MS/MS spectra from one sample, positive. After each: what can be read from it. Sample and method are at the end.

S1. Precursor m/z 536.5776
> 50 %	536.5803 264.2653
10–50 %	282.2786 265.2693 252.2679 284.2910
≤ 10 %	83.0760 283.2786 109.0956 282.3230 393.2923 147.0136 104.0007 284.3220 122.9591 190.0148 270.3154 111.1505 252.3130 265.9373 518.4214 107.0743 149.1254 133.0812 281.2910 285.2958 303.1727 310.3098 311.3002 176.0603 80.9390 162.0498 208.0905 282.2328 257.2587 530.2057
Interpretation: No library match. Candidate ion formulas, none certain: C36H74NO+ 0.16. Eluted at 771 s.

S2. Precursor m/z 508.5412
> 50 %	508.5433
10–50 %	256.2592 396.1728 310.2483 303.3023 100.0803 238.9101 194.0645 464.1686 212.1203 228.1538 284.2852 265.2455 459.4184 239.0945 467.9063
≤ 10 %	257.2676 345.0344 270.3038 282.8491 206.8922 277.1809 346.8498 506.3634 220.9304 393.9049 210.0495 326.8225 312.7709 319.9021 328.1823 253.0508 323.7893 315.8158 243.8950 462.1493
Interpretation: Best ion formula, uncertain: C34H70NO+. This scan alone may not settle the call. Some main peaks are unassigned, so the spectrum may be mixed. Eluted at 798 s.

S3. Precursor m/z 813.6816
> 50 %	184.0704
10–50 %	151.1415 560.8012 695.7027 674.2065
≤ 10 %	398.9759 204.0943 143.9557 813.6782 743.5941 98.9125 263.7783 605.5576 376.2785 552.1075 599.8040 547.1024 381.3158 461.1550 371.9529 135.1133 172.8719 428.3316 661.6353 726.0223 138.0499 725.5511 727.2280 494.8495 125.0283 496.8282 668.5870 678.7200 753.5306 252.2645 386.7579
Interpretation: Best ion formula, uncertain: C47H94N2O6P+. Eluted at 807 s.

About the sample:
Organism listed for the study: Homo sapiens
Acquired on: maXis
Preparation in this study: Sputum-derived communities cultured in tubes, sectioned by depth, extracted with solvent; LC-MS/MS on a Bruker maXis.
Treatment: tobramycin
Material: sputum culture section
Data set: 3D WinCF Tubes
Tags: cystic fibrosis
MassIVE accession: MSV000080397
